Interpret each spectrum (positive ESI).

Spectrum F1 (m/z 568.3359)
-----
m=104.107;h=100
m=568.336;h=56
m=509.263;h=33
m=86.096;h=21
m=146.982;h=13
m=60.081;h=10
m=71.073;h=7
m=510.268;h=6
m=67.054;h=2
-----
Tentatively the lipid LPC 20:3 (C28H52NO7P, [M+Na]+). Observed at 13.7 min.
Assigned peaks: m/z 60.081 C3H10N+ | m/z 86.096 C5H12N+ | m/z 104.107 C5H14NO+ | m/z 146.982 C2H5NaO4P+ | m/z 509.263 C25H43NaO7P+ | m/z 568.336 C28H52NNaO7P+ precursor

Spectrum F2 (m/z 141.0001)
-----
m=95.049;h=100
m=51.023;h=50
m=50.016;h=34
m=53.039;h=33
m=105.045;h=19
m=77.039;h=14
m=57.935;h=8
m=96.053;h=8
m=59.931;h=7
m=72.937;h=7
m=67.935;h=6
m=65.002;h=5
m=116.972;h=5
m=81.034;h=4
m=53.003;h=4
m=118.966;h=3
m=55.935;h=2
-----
Ion formula C6H5O2S+; adduct and structure open. Class: Benzene and substituted derivatives. Observed at 13.7 min.
Assigned peaks: m/z 50.016 C4H2+• | m/z 51.023 C4H3+ | m/z 53.039 C4H5+ | m/z 65.002 C4HO+ | m/z 77.039 C6H5+ | m/z 81.034 C5H5O+

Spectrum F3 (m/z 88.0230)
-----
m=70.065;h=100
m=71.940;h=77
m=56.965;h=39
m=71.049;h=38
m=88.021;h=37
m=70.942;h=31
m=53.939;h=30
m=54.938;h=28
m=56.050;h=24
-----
Fragments with one fitting formula: 56.050 C3H6N+. Observed at 13.7 min.

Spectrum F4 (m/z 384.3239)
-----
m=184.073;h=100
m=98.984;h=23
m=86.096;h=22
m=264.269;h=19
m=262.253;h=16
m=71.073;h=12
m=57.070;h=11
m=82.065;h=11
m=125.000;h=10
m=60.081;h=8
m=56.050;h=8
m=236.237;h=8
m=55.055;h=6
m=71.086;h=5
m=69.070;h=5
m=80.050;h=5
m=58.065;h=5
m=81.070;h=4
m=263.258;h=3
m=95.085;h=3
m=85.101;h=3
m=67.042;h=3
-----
Fragments with one fitting formula: 86.096 C5H12N+, 82.065 C5H8N+, 71.086 C5H11+, 60.081 C3H10N+, 57.070 C4H9+, 56.050 C3H6N+, 55.055 C4H7+. Observed at 13.7 min.

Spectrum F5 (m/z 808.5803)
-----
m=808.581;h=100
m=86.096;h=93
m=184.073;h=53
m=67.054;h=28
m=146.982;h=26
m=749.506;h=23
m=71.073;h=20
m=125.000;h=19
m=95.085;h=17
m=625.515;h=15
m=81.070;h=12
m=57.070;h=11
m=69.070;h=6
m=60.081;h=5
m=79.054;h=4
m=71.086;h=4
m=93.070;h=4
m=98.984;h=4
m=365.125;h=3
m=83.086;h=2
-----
Best ion formula, uncertain: C44H84NNaO8P+. Observed at 13.7 min.
Assigned peaks: m/z 57.070 C4H9+ | m/z 60.081 C3H10N+ | m/z 67.054 C5H7+ | m/z 69.070 C5H9+ | m/z 71.086 C5H11+ | m/z 79.054 C6H7+ | m/z 81.070 C6H9+ | m/z 86.096 C5H12N+ | m/z 93.070 C7H9+ | m/z 95.085 C7H11+ | m/z 146.982 C2H5NaO4P+ | m/z 749.506 C41H75NaO8P+ | m/z 808.581 C44H84NNaO8P+ precursor

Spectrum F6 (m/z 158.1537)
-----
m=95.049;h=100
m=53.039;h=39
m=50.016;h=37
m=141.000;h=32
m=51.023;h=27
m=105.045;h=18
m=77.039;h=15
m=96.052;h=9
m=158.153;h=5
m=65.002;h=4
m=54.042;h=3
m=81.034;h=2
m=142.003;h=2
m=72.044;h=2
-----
Not annotated. Observed at 13.7 min.

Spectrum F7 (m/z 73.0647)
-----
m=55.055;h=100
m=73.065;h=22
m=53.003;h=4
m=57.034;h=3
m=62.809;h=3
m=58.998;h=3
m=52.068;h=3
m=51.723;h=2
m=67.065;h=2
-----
C4H9O+; most likely C4H8O as [M+H]+. No structure assigned. Observed at 13.7 min.
Assigned peaks: m/z 55.055 C4H7+ | m/z 73.065 C4H9O+ precursor
Ranked candidates for C4H8O [M+H]+: 2-methylpropanal, CC(C)C=O, p=0.26 | Butanone, CCC(C)=O, p=0.14 | Butanal, CCCC=O, p=0.13 | Tetrahydrofuran, C1CCOC1, p=0.05 | other, p=0.42

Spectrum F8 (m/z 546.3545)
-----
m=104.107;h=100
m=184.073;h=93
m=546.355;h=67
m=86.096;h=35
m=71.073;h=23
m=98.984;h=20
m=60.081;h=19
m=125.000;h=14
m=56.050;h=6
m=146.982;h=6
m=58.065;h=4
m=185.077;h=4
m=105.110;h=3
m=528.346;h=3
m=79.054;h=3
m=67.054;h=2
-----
Tentatively the lipid LPC 20:3 (C28H52NO7P, [M+H]+). Observed at 13.7 min.
Assigned peaks: m/z 56.050 C3H6N+ | m/z 60.081 C3H10N+ | m/z 86.096 C5H12N+ | m/z 98.984 H4O4P+ | m/z 104.107 C5H14NO+ | m/z 125.000 C2H6O4P+ | m/z 184.073 C5H15NO4P+ | m/z 546.355 C28H53NO7P+ precursor

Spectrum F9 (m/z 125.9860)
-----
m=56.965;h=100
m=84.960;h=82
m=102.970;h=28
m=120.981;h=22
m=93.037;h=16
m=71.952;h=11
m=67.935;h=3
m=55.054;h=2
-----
Reads as inorganic or metal-containing ion. Observed at 13.7 min.

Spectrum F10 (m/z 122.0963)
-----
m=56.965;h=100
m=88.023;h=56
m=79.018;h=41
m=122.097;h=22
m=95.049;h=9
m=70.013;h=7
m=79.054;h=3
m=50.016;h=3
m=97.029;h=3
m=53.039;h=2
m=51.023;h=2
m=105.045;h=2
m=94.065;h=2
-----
Ion formula C8H12N+; adduct and structure open. A better scan would help confirm this. Some main peaks are unassigned, so the spectrum may be mixed. Observed at 13.7 min.

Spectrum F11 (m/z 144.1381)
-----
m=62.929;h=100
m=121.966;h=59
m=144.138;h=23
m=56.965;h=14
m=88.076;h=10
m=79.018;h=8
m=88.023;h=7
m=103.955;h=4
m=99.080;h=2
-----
Ion formula C8H18NO+; adduct and structure open. A better scan would help confirm this. Some main peaks are unassigned, so the spectrum may be mixed. Observed at 13.7 min.

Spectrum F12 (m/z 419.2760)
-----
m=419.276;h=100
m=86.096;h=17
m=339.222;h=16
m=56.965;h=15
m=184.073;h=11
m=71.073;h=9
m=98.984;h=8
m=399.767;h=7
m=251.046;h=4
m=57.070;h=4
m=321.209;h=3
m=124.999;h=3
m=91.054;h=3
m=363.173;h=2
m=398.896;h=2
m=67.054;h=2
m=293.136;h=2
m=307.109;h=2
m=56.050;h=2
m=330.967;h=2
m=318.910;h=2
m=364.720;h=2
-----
Fragments with one fitting formula: 91.054 C7H7+, 86.096 C5H12N+, 67.054 C5H7+, 57.070 C4H9+, 56.050 C3H6N+. Often a marker: 91.054 (benzyl or tropylium); isomers are possible. Observed at 13.7 min.

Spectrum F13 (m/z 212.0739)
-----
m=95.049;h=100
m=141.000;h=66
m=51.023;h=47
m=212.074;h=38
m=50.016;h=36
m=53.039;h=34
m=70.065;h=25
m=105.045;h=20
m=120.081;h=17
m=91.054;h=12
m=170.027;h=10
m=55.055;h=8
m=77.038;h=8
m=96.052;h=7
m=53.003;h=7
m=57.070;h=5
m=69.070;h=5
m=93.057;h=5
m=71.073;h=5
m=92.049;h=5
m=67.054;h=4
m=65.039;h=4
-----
Best ion formula, uncertain: C10H14NO2S+. Observed at 13.8 min.
Assigned peaks: m/z 50.016 C4H2+• | m/z 51.023 C4H3+ | m/z 53.003 C3HO+ | m/z 53.039 C4H5+ | m/z 55.055 C4H7+ | m/z 57.070 C4H9+ | m/z 65.039 C5H5+ | m/z 67.054 C5H7+ | m/z 69.070 C5H9+ | m/z 70.065 C4H8N+ | m/z 77.038 C6H5+ | m/z 91.054 C7H7+ | m/z 92.049 C6H6N+ | m/z 95.049 C6H7O+ | m/z 120.081 C8H10N+ | m/z 141.000 C6H5O2S+ | m/z 170.027 C7H8NO2S+ | m/z 212.074 C10H14NO2S+ precursor
Ranked candidates for C10H13NO2S [M+H]+: 1-(benzenesulfonyl)pyrrolidine, O=S(=O)(c1ccccc1)N1CCCC1, p=0.44 | other, p=0.56

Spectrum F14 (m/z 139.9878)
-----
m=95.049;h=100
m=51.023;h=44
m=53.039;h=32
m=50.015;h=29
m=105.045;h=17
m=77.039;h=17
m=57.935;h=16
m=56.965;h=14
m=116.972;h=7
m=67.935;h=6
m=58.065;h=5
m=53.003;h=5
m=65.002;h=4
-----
No confident match or formula. Observed at 13.8 min.

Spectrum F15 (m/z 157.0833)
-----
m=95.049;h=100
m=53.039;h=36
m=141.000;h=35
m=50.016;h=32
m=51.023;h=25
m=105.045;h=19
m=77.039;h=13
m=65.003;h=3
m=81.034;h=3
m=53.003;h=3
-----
Not annotated. Observed at 13.8 min.

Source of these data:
Source: Homo sapiens
Mass spectrometer: Q Exactive
Clinical group: first episode psychosis
Material: plasma
Title: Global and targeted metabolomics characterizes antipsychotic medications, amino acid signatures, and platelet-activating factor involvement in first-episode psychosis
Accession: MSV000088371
